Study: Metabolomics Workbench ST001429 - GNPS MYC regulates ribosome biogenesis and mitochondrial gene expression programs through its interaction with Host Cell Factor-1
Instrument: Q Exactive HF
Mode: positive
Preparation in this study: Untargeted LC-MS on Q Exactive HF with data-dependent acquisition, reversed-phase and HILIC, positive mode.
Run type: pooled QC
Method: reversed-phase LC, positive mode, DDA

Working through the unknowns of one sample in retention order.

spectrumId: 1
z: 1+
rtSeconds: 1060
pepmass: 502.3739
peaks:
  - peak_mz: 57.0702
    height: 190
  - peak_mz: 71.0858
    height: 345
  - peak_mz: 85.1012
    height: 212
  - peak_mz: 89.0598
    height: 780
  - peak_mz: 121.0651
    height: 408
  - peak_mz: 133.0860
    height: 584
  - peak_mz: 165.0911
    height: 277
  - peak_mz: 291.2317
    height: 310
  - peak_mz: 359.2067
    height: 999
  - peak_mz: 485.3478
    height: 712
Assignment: [M+NH4]+ of C27H48O7; a weak lead is CCCCCCCCCc1ccc(OCCOCCOCCOCCOCCOCCO)cc1 or something close to it.
Candidates for C27H48O7 [M+NH4]+, with the chance of each: 21% CCCCCCC(C)(C)c1ccc(OCCOCCOCCOCCOCCOCCO)cc1; 14% CCCCCCCCCc1ccc(OCCOCCOCCOCCOCCOCCO)cc1; 65% other
Annotated peaks: 57.0702 C4H9+; 71.0858 C5H11+; 85.1012 C6H13+; 121.0651 C8H9O+; 165.0911 C10H13O2+; 359.2067 C18H31O7+ (C9H21N lost); 485.3478 C27H49O7+ (NH3 lost)

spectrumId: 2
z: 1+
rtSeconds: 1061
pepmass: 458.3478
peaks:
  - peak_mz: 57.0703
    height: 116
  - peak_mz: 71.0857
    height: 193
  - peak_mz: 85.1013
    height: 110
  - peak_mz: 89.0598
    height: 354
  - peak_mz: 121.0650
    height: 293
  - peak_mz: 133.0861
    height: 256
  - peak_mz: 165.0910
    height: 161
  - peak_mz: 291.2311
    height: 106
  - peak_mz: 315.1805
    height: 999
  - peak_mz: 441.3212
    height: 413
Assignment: [M+NH4]+ of C25H44O6; a weak lead is CCCCCCC(C)(C)c1ccc(OCCOCCOCCOCCOCCO)cc1 or something close to it.
Candidates for C25H44O6 [M+NH4]+, with the chance of each: 40% CCCCCCC(C)(C)c1ccc(OCCOCCOCCOCCOCCO)cc1; 12% CCCCCCCCCc1ccc(OCCOCCOCCOCCOCCO)cc1; 3% CCC(C)CCC(CC)c1ccc(OCCOCCOCCOCCOCCO)cc1; 45% other
Annotated peaks: 57.0703 C4H9+; 71.0857 C5H11+; 85.1013 C6H13+; 121.0650 C8H9O+; 165.0910 C10H13O2+; 315.1805 C16H27O6+ (C9H21N lost); 441.3212 C25H45O6+ (NH3 lost)

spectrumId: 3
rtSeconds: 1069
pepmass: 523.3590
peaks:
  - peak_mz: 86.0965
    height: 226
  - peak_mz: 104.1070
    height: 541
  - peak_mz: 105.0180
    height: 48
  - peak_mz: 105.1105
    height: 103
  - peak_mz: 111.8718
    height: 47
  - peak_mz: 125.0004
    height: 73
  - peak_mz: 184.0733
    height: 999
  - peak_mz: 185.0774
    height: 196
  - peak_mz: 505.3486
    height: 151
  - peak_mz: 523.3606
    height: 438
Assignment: Ion formula C26H53NO7P+; adduct and structure open. Likely class: Glycerophospholipids. The selected precursor is its M+1 isotope peak.

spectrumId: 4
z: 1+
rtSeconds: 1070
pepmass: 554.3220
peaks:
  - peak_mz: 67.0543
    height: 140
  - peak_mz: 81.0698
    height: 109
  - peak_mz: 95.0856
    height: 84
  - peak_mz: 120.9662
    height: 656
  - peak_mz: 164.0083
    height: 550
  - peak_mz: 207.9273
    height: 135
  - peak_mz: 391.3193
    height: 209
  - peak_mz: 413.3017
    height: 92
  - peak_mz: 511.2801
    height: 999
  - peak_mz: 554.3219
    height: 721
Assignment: Likely the lipid PE O-22:3 (C27H50NO7P, [M+Na]+).
Annotated peaks: 67.0543 C5H7+; 81.0698 C6H9+; 95.0856 C7H11+; 164.0083 C2H8NNaO4P+; 391.3193 C23H44NaO3+ (C4H6NO4P lost); 413.3017 C25H42NaO3+ (C2H8NO4P lost); 511.2801 C25H45NaO7P+ (C2H5N lost); 554.3219 C27H50NNaO7P+ precursor

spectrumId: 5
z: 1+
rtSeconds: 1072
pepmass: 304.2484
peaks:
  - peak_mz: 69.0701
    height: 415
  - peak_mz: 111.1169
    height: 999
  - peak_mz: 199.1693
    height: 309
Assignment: [M+NH4]+ of C16H30O4, probably 2,2,4-Trimethyl-1,3-pentadienol diisobutyrate, CC(C)C(=O)OCC(C)(C)C(OC(=O)C(C)C)C(C)C.
Candidates for C16H30O4 [M+NH4]+, with the chance of each: 89% 2,2,4-Trimethyl-1,3-pentadienol diisobutyrate, CC(C)C(=O)OCC(C)(C)C(OC(=O)C(C)C)C(C)C; 11% other
Annotated peaks: 69.0701 C5H9+; 111.1169 C8H15+ (C8H19NO4 lost); 199.1693 C12H23O2+ (C4H11NO2 lost)

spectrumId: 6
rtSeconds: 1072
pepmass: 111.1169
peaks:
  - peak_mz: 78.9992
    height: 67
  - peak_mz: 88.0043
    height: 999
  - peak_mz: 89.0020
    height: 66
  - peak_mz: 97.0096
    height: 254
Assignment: Ion formula C8H15+; adduct and structure open. Possibly formed in the source. Much of the strong signal is not assigned to this ion.

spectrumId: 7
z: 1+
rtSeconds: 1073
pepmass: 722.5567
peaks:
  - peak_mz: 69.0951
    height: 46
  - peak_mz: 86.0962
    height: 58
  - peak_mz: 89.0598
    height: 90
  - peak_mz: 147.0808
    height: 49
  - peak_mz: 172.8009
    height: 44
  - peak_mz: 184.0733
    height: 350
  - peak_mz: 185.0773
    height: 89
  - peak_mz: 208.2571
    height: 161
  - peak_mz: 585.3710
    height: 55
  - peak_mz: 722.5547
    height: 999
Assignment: Small ions: 89.0598 C4H9O2+, 86.0962 C5H12N+. Often a marker: 89.0598 (polyethylene glycol unit); isomers are possible.

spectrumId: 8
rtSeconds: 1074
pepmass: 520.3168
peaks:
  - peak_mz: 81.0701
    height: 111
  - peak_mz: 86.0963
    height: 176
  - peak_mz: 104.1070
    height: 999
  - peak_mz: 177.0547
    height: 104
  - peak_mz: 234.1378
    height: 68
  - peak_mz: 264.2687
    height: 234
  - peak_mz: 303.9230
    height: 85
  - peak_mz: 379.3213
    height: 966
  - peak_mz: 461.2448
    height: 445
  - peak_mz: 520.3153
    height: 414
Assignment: Tentative composition C24H52KNO6P+. Another ion of the same compound would help confirm this.
Annotated peaks: 81.0701 C6H9+; 86.0963 C5H12N+; 104.1070 C5H14NO+; 264.2687 C18H34N+; 520.3153 C24H52KNO6P+ precursor

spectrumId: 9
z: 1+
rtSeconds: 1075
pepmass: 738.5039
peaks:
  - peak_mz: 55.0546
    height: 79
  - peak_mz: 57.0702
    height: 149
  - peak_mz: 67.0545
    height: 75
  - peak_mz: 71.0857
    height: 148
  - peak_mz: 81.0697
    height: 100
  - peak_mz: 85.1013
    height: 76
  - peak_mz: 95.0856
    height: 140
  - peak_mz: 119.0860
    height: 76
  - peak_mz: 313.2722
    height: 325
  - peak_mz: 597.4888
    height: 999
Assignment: Tentative composition C39H74NNaO8P+.
Annotated peaks: 55.0546 C4H7+; 57.0702 C4H9+; 67.0545 C5H7+; 71.0857 C5H11+; 81.0697 C6H9+; 85.1013 C6H13+; 95.0856 C7H11+; 119.0860 C9H11+

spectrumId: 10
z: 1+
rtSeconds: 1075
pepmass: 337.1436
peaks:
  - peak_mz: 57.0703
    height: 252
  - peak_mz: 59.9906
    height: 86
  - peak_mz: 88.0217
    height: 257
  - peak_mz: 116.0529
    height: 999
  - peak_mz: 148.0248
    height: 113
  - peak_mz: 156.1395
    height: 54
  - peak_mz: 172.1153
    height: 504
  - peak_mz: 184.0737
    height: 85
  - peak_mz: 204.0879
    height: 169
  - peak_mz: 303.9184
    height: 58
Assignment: Tentative composition C14H29N2OS3+.
Annotated peaks: 57.0703 C4H9+; 59.9906 CH2NS+; 88.0217 C3H6NS+; 116.0529 C5H10NS+; 148.0248 C5H10NS2+ (C9H19NOS lost); 172.1153 C9H18NS+ (C5H11NOS2 lost); 204.0879 C9H18NS2+ (C5H11NOS lost)

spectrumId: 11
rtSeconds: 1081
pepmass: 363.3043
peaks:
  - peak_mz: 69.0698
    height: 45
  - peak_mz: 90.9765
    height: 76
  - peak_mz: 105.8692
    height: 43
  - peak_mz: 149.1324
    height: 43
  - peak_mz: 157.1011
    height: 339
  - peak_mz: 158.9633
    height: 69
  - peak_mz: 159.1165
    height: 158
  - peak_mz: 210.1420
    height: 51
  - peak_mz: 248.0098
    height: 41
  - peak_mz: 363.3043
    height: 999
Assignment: Formula candidates: C27H39+ (score 0.69, explains 50%). If C27H39+: fragments: 159.1165 C12H15+, 157.1011 C12H13+, 149.1324 C11H17+, 69.0698 C5H9+.

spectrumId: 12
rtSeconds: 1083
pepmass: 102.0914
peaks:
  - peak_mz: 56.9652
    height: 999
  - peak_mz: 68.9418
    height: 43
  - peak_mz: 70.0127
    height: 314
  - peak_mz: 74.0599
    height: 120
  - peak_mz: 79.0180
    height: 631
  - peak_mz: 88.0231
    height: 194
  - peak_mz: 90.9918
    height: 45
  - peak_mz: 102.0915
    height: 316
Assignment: Tentative composition C5H12NO+. This spectrum alone may not be enough to confirm it. Much of the strong signal is not assigned to this ion.

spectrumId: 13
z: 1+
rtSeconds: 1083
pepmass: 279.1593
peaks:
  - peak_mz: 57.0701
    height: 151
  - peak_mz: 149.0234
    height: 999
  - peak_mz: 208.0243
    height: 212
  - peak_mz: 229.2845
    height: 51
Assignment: C16H23O4+; most likely C16H22O4 as [M+H]+. No structure assigned. Likely class: Benzene and substituted derivatives.
Candidates for C16H22O4 [M+H]+, with the chance of each: 30% Dibutyl phthalate, CCCCOC(=O)c1ccccc1C(=O)OCCCC; 18% Diisobutyl phthalate, CC(C)COC(=O)c1ccccc1C(=O)OCC(C)C; 4% MEHP, CCCCC(CC)COC(=O)c1ccccc1C(=O)O; 48% other
Annotated peaks: 57.0701 C4H9+; 149.0234 C8H5O3+ (C8H18O lost)

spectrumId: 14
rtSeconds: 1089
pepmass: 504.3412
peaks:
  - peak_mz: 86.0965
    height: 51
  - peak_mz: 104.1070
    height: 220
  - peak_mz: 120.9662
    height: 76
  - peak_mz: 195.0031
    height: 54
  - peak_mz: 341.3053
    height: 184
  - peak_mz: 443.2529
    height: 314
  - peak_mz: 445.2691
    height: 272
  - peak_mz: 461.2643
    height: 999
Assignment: Tentative composition C24H52NNaO6P+. This scan alone may not settle the call. Much of the strong signal is not assigned to this ion.

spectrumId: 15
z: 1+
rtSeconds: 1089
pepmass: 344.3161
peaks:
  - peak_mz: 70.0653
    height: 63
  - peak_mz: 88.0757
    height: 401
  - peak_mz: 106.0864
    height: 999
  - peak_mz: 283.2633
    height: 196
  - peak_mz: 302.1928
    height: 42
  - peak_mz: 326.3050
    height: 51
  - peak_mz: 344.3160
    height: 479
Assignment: [M+H]+ of C20H41NO3; probably N,N-bis(2-hydroxyethyl)hexadecanamide, CCCCCCCCCCCCCCCC(=O)N(CCO)CCO or a near isomer.
Candidates for C20H41NO3 [M+H]+, with the chance of each: 78% N,N-bis(2-hydroxyethyl)hexadecanamide, CCCCCCCCCCCCCCCC(=O)N(CCO)CCO; 22% other
Annotated peaks: 70.0653 C4H8N+; 88.0757 C4H10NO+; 106.0864 C4H12NO2+; 283.2633 C18H35O2+ (C2H7NO lost); 326.3050 C20H40NO2+ (H2O lost); 344.3160 C20H42NO3+ precursor

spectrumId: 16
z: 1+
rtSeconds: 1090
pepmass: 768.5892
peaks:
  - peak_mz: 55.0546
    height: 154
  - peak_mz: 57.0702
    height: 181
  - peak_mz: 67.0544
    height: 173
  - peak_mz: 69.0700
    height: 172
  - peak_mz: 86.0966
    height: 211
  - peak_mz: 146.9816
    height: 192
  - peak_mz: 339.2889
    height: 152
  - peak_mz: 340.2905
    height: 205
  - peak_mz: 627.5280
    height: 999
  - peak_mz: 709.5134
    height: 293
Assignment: Tentative composition C44H83NO7P+. This scan alone may not settle the call.
Annotated peaks: 55.0546 C4H7+; 57.0702 C4H9+; 67.0544 C5H7+; 69.0700 C5H9+; 86.0966 C5H12N+; 339.2889 C21H39O3+

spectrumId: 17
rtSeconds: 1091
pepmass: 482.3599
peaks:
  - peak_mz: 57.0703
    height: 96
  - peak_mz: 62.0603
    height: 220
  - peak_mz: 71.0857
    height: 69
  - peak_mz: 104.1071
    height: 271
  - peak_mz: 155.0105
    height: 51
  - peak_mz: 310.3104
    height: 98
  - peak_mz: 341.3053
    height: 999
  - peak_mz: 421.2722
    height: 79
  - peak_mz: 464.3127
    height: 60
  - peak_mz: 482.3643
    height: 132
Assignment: A weak lead: LPC O-16:0, C24H52NO6P, [M+H]+.
Annotated peaks: 57.0703 C4H9+; 62.0603 C2H8NO+; 71.0857 C5H11+; 104.1071 C5H14NO+; 155.0105 C3H8O5P+; 310.3104 C20H40NO+ (C4H13O5P lost); 341.3053 C21H41O3+ (C3H12NO3P lost); 482.3643 C24H53NO6P+ precursor

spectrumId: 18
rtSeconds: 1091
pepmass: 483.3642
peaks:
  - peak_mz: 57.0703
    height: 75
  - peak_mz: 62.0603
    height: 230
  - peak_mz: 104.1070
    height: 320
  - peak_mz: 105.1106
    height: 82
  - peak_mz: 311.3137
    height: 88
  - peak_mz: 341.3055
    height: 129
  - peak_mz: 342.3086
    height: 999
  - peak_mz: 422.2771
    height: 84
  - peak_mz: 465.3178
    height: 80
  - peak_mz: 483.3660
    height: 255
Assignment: Small ions: 104.1070 C5H14NO+, 62.0603 C2H8NO+, 57.0703 C4H9+. Often a marker: 104.1070 (choline); isomers are possible.

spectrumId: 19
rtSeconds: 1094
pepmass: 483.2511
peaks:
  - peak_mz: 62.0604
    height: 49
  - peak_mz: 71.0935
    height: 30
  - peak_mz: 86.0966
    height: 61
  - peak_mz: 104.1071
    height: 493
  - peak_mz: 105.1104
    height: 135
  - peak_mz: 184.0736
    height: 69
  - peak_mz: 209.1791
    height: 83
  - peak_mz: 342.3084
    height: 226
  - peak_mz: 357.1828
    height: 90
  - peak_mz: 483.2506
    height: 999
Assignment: Small ions: 104.1071 C5H14NO+, 86.0966 C5H12N+, 62.0604 C2H8NO+. Often a marker: 104.1071 (choline); isomers are possible.

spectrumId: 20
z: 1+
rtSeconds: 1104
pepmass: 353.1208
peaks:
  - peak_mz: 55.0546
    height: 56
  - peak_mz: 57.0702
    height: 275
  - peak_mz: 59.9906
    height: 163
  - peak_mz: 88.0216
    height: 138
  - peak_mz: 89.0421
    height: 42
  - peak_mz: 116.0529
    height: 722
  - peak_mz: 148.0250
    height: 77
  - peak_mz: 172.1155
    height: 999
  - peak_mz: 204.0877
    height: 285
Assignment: Small ions: 57.0702 C4H9+, 55.0546 C4H7+.

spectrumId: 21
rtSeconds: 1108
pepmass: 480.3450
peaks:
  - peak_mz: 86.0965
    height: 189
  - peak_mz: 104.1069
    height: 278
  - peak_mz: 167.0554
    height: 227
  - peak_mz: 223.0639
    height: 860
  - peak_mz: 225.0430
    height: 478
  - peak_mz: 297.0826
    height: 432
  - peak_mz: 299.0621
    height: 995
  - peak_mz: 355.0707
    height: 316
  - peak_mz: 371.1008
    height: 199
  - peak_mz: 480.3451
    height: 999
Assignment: Small ions: 104.1069 C5H14NO+, 86.0965 C5H12N+. Often a marker: 104.1069 (choline); isomers are possible.

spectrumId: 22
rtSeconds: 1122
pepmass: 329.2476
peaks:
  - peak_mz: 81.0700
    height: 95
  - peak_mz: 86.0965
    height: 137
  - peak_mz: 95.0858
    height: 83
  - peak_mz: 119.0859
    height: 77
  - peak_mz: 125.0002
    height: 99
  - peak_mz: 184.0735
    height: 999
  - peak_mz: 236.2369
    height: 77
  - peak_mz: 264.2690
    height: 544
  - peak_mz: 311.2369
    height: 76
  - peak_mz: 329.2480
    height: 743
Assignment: Small ions: 119.0859 C9H11+, 95.0858 C7H11+, 86.0965 C5H12N+, 81.0700 C6H9+.

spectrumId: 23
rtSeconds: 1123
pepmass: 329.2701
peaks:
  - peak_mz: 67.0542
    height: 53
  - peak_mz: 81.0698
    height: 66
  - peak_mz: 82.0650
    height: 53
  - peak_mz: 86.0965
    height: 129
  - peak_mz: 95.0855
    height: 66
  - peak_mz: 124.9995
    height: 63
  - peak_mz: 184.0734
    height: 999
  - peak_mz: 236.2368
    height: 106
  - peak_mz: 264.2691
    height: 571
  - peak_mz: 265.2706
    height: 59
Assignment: Small ions: 95.0855 C7H11+, 86.0965 C5H12N+, 82.0650 C5H8N+, 81.0698 C6H9+, 67.0542 C5H7+.

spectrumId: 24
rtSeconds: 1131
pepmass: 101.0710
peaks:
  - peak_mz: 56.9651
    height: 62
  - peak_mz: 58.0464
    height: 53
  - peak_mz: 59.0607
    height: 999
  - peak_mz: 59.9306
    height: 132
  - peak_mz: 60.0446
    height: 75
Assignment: C4H9N2O+; most likely C4H8N2O as [M+H]+. No structure assigned.
Annotated peaks: 59.0607 C2H7N2+ (C2H2O lost); 60.0446 C2H6NO+ (C2H3N lost)

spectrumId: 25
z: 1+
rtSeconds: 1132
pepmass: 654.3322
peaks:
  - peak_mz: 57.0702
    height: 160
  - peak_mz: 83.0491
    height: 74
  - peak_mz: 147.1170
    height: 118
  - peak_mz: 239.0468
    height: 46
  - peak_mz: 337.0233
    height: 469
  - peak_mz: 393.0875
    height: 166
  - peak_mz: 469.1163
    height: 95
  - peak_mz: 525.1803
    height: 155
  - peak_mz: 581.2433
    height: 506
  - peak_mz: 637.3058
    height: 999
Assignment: [M+NH4]+ of C33H50O8P2; best candidate, uncertain: CC(C)(C)c1ccc(OP2(=O)OCC3(CO2)COP(=O)(Oc2ccc(C(C)(C)C)cc2C(C)(C)C)OC3)c(C(C)(C)C)c1. Likely class: Organic phosphoric acids and derivatives.
Candidates for C33H50O8P2 [M+NH4]+, with the chance of each: 65% CC(C)(C)c1ccc(OP2(=O)OCC3(CO2)COP(=O)(Oc2ccc(C(C)(C)C)cc2C(C)(C)C)OC3)c(C(C)(C)C)c1; 35% other
Annotated peaks: 57.0702 C4H9+; 83.0491 C5H7O+; 147.1170 C11H15+; 239.0468 C11H12O4P+; 337.0233 C11H15O8P2+; 393.0875 C15H23O8P2+; 525.1803 C25H35O8P2+ (C8H19N lost); 581.2433 C29H43O8P2+ (C4H11N lost); 637.3058 C33H51O8P2+ (NH3 lost)

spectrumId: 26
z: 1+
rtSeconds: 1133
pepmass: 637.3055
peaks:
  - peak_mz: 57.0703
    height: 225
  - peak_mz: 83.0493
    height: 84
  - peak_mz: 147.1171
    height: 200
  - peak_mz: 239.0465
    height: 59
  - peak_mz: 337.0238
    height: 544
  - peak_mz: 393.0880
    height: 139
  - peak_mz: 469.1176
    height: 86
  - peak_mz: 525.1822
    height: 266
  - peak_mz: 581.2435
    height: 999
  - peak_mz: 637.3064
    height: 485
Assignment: [M+H]+ of C33H50O8P2; best candidate, uncertain: CC(C)(C)c1ccc(OP2(=O)OCC3(CO2)COP(=O)(Oc2ccc(C(C)(C)C)cc2C(C)(C)C)OC3)c(C(C)(C)C)c1.
Candidates for C33H50O8P2 [M+H]+, with the chance of each: 65% CC(C)(C)c1ccc(OP2(=O)OCC3(CO2)COP(=O)(Oc2ccc(C(C)(C)C)cc2C(C)(C)C)OC3)c(C(C)(C)C)c1; 35% other
Annotated peaks: 57.0703 C4H9+; 83.0493 C5H7O+; 147.1171 C11H15+; 239.0465 C11H12O4P+; 337.0238 C11H15O8P2+; 469.1176 C21H27O8P2+ (C12H24 lost); 581.2435 C29H43O8P2+ (C4H8 lost); 637.3064 C33H51O8P2+ precursor

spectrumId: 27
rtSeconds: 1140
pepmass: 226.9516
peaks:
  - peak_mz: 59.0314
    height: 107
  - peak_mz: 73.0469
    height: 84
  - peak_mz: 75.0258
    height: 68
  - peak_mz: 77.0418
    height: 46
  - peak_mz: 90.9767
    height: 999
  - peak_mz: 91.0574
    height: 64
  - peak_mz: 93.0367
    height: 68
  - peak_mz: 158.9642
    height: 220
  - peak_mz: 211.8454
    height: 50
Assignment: Reads as salt cluster ion (C3HO4F3Na3+).

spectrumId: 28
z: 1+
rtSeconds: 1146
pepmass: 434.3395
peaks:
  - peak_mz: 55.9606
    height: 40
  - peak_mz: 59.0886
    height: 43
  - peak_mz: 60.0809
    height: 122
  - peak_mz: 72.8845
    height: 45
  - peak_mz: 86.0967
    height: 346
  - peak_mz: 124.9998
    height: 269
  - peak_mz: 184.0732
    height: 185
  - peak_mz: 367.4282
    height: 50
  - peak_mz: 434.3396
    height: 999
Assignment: C23H49NO4P+; most likely C23H48NO4P as [M+H]+. No structure assigned.
Candidates for C23H48NO4P [M+H]+, with the chance of each: 30% oleylphosphocholine, CCCCCCCCC=CCCCCCCCCOP(=O)([O-])OCC[N+](C)(C)C; 70% other
Annotated peaks: 60.0809 C3H10N+; 86.0967 C5H12N+; 124.9998 C2H6O4P+; 184.0732 C5H15NO4P+; 434.3396 C23H49NO4P+ precursor

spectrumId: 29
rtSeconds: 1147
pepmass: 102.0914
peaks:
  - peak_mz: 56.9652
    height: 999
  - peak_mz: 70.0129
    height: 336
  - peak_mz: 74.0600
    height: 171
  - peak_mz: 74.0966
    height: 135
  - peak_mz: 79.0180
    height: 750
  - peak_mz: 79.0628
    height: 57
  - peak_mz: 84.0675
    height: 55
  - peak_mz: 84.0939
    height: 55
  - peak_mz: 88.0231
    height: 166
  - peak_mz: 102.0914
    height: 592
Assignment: Ion formula C5H12NO+; adduct and structure open. Possibly formed in the source. Much of the strong signal is not assigned to this ion.

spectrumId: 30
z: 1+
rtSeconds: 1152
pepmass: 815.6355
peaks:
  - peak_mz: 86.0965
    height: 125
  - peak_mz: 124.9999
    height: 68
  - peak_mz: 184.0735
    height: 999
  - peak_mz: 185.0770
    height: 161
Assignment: A weak lead: PC 38:2, C46H88NO8P, [M+H]+. The selected precursor is its M+1 isotope peak.
